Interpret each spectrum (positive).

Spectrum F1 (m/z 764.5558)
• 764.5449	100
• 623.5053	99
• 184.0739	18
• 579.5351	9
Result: C44H79NO7P+; most likely C44H78NO7P as [M+H]+. No structure assigned. Class: Glycerophospholipids. This scan alone may not settle the call. tR 6.3 min.

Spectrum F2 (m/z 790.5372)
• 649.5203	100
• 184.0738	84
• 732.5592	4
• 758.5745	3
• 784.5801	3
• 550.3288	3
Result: Best ion formula, uncertain: C45H77NO8P+. Class: Glycerophospholipids. tR 6.5 min.

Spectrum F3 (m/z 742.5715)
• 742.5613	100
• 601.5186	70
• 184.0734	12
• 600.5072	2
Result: Likely the lipid PC O-34:3 (C42H80NO7P, [M+H]+). This scan alone may not settle the call. tR 6.5 min.

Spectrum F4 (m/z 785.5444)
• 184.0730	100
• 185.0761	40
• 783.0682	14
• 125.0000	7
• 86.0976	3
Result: Best ion formula, uncertain: C42H78N2O9P+. tR 6.5 min.

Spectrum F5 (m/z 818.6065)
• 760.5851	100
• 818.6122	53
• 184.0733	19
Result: Composition C48H85NO7P+; not identified further. This scan alone may not settle the call. Some main peaks are unassigned, so the spectrum may be mixed. tR 6.8 min.

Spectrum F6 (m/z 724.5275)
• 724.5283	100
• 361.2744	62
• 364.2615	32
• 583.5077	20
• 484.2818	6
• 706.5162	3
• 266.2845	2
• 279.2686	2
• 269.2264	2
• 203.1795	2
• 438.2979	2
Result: A weak lead: PE O-36:5, C41H74NO7P, [M+H]+. tR 6.8 min.

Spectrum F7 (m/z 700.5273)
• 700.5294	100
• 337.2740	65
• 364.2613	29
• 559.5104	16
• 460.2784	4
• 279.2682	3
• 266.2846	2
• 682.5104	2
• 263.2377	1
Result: A weak lead: PE O-34:3, C39H74NO7P, [M+H]+. tR 6.8 min.

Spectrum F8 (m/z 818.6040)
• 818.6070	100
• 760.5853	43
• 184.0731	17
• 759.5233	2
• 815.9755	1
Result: Best ion formula, uncertain: C48H85NO7P+. tR 7.2 min.

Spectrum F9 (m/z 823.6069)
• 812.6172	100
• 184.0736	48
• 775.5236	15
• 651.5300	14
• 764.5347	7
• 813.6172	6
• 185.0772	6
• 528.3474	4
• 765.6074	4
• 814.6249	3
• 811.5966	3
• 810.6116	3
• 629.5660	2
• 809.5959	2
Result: Best ion formula, uncertain: C45H89KN2O6P+. Another ion of the same compound would help confirm this. tR 7.3 min.

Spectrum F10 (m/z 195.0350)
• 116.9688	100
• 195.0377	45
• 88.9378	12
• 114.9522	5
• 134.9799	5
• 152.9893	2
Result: Likely inorganic or metal-containing ion. tR 7.4 min.

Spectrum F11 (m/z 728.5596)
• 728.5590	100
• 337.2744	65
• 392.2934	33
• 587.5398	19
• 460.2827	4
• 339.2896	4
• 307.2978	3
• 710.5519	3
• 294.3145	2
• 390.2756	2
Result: A weak lead: PE O-36:3, C41H78NO7P, [M+H]+. tR 7.4 min.

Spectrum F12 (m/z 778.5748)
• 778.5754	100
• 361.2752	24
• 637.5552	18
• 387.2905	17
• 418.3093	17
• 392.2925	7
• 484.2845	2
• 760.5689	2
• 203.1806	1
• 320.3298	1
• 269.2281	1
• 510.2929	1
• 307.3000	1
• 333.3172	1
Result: A weak lead: PE O-40:6, C45H80NO7P, [M+H]+. tR 7.4 min.

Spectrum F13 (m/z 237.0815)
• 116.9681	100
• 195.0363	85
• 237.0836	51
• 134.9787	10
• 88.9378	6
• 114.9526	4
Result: Reads as calcium adduct ion (CaC8H21O3S+). tR 7.6 min.

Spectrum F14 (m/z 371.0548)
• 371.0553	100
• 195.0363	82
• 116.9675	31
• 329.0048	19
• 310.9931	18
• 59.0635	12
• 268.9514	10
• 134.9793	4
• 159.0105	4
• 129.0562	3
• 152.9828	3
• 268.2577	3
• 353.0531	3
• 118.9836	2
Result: Likely metal adduct ion. tR 7.7 min.

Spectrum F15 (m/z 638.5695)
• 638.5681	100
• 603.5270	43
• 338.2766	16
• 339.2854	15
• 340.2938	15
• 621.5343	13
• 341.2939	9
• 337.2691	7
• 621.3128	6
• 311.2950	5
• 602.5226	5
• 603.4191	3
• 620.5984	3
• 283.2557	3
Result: Composition C39H76NO5+; not identified further. tR 7.7 min.

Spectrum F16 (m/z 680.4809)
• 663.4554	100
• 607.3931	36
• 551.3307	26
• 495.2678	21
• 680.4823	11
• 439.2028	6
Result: [M+NH4]+ of C42H63O4P; probably Tris(2,4-di-tert-butylphenyl)phosphate, CC(C)(C)c1ccc(OP(=O)(Oc2ccc(C(C)(C)C)cc2C(C)(C)C)Oc2ccc(C(C)(C)C)cc2C(C)(C)C)c(C(C)(C)C)c1 or a near isomer. Class: Organic phosphoric acids and derivatives. tR 7.7 min.
Candidates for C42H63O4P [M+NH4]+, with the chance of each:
- Tris(2,4-di-tert-butylphenyl)phosphate, CC(C)(C)c1ccc(OP(=O)(Oc2ccc(C(C)(C)C)cc2C(C)(C)C)Oc2ccc(C(C)(C)C)cc2C(C)(C)C)c(C(C)(C)C)c1: 37%
- tris(3,5-ditert-butylphenyl) phosphate, CC(C)(C)c1cc(OP(=O)(Oc2cc(C(C)(C)C)cc(C(C)(C)C)c2)Oc2cc(C(C)(C)C)cc(C(C)(C)C)c2)cc(C(C)(C)C)c1: 4%
- none of these: 59%

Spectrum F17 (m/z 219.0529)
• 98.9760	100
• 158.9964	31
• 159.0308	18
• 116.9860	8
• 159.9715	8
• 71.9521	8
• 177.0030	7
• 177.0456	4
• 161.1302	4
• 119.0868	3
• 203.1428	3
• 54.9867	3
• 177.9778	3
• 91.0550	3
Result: Likely metal adduct ion. tR 7.7 min.

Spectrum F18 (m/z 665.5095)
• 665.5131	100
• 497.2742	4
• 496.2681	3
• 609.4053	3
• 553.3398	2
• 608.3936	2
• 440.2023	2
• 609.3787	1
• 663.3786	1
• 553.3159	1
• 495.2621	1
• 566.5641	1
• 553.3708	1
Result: Composition C41H70NaO5+; not identified further. Another ion of the same compound would help confirm this. tR 7.7 min.

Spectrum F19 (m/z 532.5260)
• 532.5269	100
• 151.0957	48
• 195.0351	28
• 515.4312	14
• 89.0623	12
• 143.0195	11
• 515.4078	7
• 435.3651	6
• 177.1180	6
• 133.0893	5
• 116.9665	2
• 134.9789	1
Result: Best ion formula, uncertain: C32H70NO4+. This scan alone may not settle the call. tR 7.8 min.

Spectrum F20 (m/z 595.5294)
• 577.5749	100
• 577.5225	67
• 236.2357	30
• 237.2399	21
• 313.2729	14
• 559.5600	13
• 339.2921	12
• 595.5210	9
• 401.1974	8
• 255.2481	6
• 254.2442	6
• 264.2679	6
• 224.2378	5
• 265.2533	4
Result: Best ion formula, uncertain: C37H71O5+. Some main peaks are unassigned, so the spectrum may be mixed. tR 8.1 min.

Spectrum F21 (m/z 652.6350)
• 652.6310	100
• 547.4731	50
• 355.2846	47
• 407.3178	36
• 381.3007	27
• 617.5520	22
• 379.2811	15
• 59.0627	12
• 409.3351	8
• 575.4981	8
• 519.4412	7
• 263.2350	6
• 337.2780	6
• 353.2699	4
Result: Likely inorganic or metal-containing ion. This scan alone may not settle the call. tR 8.1 min.

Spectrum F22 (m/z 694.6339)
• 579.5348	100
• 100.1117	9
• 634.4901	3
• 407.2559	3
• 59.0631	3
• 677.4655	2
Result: Best ion formula, uncertain: C43H84NO5+. tR 8.1 min.

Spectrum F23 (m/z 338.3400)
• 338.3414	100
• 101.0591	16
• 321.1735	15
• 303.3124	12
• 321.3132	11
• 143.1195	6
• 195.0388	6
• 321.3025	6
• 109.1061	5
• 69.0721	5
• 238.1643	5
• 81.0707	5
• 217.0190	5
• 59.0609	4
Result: Composition C22H44NO+; not identified further. This scan alone may not settle the call. tR 8.1 min.

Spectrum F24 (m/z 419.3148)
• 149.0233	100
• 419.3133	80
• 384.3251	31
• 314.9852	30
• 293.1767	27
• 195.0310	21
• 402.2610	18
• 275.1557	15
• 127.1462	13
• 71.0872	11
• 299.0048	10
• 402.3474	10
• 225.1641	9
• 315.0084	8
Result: C26H43O4+; most likely C26H42O4 as [M+H]+. No structure assigned. tR 8.2 min.

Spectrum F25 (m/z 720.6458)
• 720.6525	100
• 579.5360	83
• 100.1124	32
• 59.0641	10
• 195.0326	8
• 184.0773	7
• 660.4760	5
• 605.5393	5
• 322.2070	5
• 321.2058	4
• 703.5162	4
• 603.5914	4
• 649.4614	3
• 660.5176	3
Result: Best ion formula, uncertain: C45H86NO5+. This scan alone may not settle the call. tR 8.2 min.
Candidates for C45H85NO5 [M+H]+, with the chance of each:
- CCCCCCCCC=CCCCCCCCC(=O)OCC(COCCN(CC)CC)OC(=O)CCCCCCCC=CCCCCCCCC: 16%
- none of these: 84%

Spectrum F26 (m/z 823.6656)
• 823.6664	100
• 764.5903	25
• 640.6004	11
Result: [M+Na]+ of SM 41:1;O2, C46H93N2O6P. tR 8.2 min.

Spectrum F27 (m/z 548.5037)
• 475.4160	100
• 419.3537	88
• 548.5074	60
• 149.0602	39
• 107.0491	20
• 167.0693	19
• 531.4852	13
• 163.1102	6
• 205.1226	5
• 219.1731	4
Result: [M+NH4]+ of C35H62O3; probably Irganox 1076, CCCCCCCCCCCCCCCCCCOC(=O)CCc1cc(C(C)(C)C)c(O)c(C(C)(C)C)c1 or a near isomer. Class: Fatty Acyls. tR 8.2 min.
Candidates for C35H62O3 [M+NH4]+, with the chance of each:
- Irganox 1076, CCCCCCCCCCCCCCCCCCOC(=O)CCc1cc(C(C)(C)C)c(O)c(C(C)(C)C)c1: 77%
- octadecyl 3-(2,3-ditert-butyl-4-hydroxyphenyl)propanoate, CCCCCCCCCCCCCCCCCCOC(=O)CCc1ccc(O)c(C(C)(C)C)c1C(C)(C)C: 3%
- none of these: 20%

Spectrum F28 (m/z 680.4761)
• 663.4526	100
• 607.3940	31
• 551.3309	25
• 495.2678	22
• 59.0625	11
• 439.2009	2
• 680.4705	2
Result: [M+NH4]+ of C42H63O4P; probably Tris(2,4-di-tert-butylphenyl)phosphate, CC(C)(C)c1ccc(OP(=O)(Oc2ccc(C(C)(C)C)cc2C(C)(C)C)Oc2ccc(C(C)(C)C)cc2C(C)(C)C)c(C(C)(C)C)c1 or a near isomer. Class: Organic phosphoric acids and derivatives. tR 8.2 min.
Candidates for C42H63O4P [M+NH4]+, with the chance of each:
- Tris(2,4-di-tert-butylphenyl)phosphate, CC(C)(C)c1ccc(OP(=O)(Oc2ccc(C(C)(C)C)cc2C(C)(C)C)Oc2ccc(C(C)(C)C)cc2C(C)(C)C)c(C(C)(C)C)c1: 37%
- tris(3,5-ditert-butylphenyl) phosphate, CC(C)(C)c1cc(OP(=O)(Oc2cc(C(C)(C)C)cc(C(C)(C)C)c2)Oc2cc(C(C)(C)C)cc(C(C)(C)C)c2)cc(C(C)(C)C)c1: 4%
- none of these: 59%

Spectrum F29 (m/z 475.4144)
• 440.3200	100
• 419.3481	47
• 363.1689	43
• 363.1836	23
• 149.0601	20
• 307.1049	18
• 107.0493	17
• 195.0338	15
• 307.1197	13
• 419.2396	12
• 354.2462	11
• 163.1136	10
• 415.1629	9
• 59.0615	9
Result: Composition C31H55O3+; not identified further. This scan alone may not settle the call. tR 8.3 min.

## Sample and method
Species: Homo sapiens
Sample: material: serum; method: positive mode; clinical group: stopped therapy within 6 months due to arthralgia; treatment: before aromatase inhibitor therapy; time: baseline
Project: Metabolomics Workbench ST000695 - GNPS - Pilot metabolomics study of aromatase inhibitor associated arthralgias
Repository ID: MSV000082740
